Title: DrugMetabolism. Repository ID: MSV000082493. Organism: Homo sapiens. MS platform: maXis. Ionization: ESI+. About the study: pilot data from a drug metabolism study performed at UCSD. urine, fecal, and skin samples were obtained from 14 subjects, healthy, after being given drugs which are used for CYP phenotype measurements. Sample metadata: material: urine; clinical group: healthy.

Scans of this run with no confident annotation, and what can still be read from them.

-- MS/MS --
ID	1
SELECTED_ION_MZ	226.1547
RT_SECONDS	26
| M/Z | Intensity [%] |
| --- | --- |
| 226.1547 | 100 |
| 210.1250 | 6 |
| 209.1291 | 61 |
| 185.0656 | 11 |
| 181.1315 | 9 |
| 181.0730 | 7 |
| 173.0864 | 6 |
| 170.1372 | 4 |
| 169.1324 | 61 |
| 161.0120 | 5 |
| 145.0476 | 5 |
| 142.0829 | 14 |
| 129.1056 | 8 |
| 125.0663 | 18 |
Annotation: Ion formula probably C11H20N3O2+. This spectrum alone may not be enough to confirm it. (p = 0.72).
Ranked candidates for C11H19N3O2 [M+H]+: 0.25 NCCCCC1NC(=O)C2CCCN2C1=O | 0.75 something else
Peak assignments: 226.1547: C11H20N3O2+ precursor | 210.1250: C10H16N3O2+ (loss of CH4) | 209.1291: C11H17N2O2+ (loss of NH3) | 181.1315: C10H17N2O+ (loss of CH3NO) | 169.1324: C9H17N2O+ (loss of C2H3NO)

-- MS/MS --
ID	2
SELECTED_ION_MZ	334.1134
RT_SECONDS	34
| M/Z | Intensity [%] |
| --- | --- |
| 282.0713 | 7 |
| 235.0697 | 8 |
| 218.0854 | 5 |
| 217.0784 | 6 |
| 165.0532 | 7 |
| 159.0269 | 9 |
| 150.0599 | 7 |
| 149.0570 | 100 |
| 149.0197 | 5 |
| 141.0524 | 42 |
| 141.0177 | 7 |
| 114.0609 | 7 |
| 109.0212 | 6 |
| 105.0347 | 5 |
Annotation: Formula: undetermined. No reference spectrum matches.

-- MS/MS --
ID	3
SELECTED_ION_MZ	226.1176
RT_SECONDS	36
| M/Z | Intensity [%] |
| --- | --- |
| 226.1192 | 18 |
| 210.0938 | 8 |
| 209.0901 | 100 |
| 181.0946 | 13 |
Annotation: Tentatively Kynurenine, Nc1ccccc1C(=O)CC(N)C(=O)O (C10H12N2O3, [M+NH4]+). Another ion of the same compound would help confirm this. (p = 0.55).
Peak assignments: 226.1192: C10H16N3O3+ precursor | 209.0901: C10H13N2O3+ (loss of NH3) | 181.0946: C9H13N2O2+ (loss of CH3NO)

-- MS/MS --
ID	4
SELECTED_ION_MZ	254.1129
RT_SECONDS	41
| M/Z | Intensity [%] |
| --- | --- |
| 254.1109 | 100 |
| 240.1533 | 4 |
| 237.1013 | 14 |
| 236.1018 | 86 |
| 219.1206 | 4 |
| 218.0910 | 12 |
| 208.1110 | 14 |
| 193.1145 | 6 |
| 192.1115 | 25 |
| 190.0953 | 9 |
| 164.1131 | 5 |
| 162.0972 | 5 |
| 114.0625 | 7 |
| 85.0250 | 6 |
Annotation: C11H16N3O4+; most likely C11H15N3O4 as [M+H]+. No structure assigned. (p = 0.80).
Peak assignments: 254.1109: C11H16N3O4+ precursor | 236.1018: C11H14N3O3+ (loss of H2O) | 218.0910: C11H12N3O2+ (loss of 2 H2O) | 192.1115: C10H14N3O+ (loss of CH2O3) | 190.0953: C10H12N3O+ (loss of CH2O2 + H2O)

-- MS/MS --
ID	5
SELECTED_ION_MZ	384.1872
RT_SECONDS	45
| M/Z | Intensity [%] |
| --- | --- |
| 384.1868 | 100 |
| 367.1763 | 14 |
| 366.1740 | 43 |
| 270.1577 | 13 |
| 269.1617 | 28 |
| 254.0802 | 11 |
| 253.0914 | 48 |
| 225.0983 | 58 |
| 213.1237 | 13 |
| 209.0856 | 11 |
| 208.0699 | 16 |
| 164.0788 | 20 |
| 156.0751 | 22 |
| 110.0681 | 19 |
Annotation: Neutral losses: H2O to 366.1740. Formula: undetermined. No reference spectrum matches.

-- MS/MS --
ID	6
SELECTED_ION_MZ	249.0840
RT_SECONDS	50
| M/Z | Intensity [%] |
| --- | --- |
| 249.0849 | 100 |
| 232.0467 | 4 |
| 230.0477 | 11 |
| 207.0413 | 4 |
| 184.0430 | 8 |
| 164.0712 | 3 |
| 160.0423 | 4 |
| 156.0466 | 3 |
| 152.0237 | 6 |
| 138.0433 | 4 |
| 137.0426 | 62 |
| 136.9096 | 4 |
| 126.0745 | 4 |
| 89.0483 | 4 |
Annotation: [M+Na]+ of C10H14N2O4; a weak lead is PyroGlu-Pro, O=C1CCC(C(=O)N2CCCC2C(=O)O)N1 or something close to it. Class: Carboxylic acids and derivatives. Another ion of the same compound would help confirm this. (p = 0.56).
Peak assignments: 249.0849: C10H14N2NaO4+ precursor | 164.0712: C9H10NO2+ (loss of CH4NNaO2)

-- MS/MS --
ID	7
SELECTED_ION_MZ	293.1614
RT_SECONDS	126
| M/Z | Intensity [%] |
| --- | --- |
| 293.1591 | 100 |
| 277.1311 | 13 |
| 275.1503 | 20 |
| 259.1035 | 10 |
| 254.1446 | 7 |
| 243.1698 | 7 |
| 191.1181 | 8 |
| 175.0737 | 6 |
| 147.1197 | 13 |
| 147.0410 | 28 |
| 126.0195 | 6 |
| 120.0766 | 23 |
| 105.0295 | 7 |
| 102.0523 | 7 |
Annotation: Neutral losses: H2O to 275.1503. Ranked ion formulas (unconfirmed): C14H21N4O3+ (68% of fragment height). The first would be C14H20N4O3 as [M+H]+. If C14H21N4O3+: fragments: 277.1311 C13H17N4O3+, 275.1503 C14H19N4O2+, 191.1181 C11H15N2O+, 175.0737 C11H11O2+, 126.0195 C5H4NO3+, 120.0766 C3H10N3O2+, 105.0295 C2H5N2O3+. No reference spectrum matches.

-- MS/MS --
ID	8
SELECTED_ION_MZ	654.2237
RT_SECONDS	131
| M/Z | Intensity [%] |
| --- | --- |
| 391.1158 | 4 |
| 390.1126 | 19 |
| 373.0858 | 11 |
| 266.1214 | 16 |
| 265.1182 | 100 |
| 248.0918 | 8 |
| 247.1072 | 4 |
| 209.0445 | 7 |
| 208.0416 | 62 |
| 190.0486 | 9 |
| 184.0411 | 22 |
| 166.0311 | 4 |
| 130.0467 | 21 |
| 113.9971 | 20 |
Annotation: Ion formula probably C26H40NO18+. Another ion of the same compound would help confirm this.

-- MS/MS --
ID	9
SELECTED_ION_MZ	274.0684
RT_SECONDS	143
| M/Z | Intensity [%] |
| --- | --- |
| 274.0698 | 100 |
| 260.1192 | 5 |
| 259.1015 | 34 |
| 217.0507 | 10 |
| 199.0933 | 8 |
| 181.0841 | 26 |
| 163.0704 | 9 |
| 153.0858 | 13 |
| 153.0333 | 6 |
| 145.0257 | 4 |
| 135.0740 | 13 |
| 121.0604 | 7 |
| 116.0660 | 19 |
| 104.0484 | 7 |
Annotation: Ion formula C12H13NNaO5+; adduct and structure open. Another ion of the same compound would help confirm this.

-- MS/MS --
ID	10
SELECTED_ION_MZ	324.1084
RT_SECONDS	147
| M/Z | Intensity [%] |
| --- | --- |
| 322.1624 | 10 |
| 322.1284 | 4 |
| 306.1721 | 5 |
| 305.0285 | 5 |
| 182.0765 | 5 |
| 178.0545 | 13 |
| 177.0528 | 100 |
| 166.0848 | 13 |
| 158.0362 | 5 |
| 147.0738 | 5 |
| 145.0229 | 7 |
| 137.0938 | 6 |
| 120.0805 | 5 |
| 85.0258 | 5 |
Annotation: C15H18NO7+; most likely C15H17NO7 as [M+H]+. No structure assigned. This scan alone may not settle the call. (p = 0.92).
Ranked candidates for C15H17NO7 [M+H]+: 0.42 COc1cc(C=CC(=O)NC(CCC(=O)O)C(=O)O)ccc1O | 0.58 something else
Peak assignments: 177.0528: C10H9O3+ | 166.0848: C9H12NO2+ | 137.0938: C9H13O+ | 120.0805: C8H10N+

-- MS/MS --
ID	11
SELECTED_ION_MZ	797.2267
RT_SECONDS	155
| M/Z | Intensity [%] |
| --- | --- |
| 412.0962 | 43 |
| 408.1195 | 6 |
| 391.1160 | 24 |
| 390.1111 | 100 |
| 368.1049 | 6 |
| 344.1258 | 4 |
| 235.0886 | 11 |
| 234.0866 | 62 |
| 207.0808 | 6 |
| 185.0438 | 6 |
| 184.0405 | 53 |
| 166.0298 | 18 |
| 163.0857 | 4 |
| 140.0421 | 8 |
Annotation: Ion formula probably C36H41N6O11S2+. Another ion of the same compound would help confirm this. (p = 0.73).
Peak assignments: 234.0866: C11H12N3O3+ | 163.0857: C9H11N2O+

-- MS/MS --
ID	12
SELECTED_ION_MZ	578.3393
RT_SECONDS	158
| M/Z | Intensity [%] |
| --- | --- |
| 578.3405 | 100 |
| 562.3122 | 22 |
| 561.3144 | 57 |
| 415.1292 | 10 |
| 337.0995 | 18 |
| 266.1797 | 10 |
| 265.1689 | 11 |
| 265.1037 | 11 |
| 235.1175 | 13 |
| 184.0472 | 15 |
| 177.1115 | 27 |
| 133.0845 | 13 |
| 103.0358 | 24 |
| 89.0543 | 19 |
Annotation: Neutral losses: NH3 to 561.3144. Ranked ion formulas (unconfirmed): C30H48N3O8+ (82% of fragment height). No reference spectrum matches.

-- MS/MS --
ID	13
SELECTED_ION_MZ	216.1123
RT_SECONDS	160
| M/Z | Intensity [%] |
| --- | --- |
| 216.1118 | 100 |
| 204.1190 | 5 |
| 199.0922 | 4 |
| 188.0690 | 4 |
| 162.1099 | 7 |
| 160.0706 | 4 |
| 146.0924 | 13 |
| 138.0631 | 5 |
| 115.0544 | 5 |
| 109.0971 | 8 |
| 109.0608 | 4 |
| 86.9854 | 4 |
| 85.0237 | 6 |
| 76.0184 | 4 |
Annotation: Fragments with one fitting formula: 115.0544 C9H7+. Formula: undetermined. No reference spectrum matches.

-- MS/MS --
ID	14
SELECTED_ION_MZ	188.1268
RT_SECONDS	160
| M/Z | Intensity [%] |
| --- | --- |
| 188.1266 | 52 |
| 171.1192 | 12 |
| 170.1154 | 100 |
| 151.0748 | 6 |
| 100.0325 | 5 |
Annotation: Neutral losses: H2O to 170.1154. Ranked ion formulas (unconfirmed): C9H18NO3+ (34% of fragment height). The first would be C9H17NO3 as [M+H]+. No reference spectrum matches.

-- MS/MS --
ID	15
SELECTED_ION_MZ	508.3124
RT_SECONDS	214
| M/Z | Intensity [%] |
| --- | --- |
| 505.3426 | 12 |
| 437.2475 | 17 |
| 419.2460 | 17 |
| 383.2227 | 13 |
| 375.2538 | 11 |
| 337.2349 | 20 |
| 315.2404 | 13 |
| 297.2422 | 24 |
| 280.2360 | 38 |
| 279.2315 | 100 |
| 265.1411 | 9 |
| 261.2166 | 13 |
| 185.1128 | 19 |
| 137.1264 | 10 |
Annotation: Ion formula probably C24H46NO10+. (p = 0.56).
Peak assignments: 437.2475: C24H37O7+ (loss of H9NO3) | 383.2227: C17H35O9+ | 375.2538: C23H35O4+ | 297.2422: C18H33O3+ | 279.2315: C18H31O2+ | 265.1411: C15H21O4+

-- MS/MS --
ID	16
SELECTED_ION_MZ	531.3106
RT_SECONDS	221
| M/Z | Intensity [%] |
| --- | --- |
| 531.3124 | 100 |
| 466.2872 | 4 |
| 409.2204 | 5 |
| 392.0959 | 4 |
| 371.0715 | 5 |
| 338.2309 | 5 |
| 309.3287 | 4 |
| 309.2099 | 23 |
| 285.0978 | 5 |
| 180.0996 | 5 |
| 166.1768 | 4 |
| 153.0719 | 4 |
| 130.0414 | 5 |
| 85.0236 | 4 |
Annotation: Ranked ion formulas (unconfirmed): C26H47N2O7S+ (68% of fragment height). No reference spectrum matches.

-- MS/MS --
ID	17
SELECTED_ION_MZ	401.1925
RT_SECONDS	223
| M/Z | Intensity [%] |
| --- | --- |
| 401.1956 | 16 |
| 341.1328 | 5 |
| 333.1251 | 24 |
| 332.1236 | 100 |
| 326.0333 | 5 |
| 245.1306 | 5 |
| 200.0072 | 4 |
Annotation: Ion formula probably C21H30NaO6+. (p = 0.55).
Peak assignments: 401.1956: C21H30NaO6+ precursor | 341.1328: C18H22NaO5+ (loss of C3H8O) | 245.1306: C19H17+
